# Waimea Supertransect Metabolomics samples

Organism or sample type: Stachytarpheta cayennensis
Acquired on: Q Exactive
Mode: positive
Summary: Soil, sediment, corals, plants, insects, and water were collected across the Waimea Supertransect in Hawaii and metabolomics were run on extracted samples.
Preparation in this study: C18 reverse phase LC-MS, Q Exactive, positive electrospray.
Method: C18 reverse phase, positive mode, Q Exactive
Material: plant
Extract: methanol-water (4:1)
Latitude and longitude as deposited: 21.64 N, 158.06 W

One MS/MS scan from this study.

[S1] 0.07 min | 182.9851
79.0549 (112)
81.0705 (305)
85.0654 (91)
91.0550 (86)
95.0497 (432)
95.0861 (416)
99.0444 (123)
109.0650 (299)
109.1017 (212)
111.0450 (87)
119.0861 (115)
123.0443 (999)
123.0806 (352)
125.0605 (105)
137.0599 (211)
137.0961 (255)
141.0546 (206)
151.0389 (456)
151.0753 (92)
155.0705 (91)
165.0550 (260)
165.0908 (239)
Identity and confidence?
Reads as inorganic or metal-containing ion. This scan alone may not settle the call. Confidence 0.78.
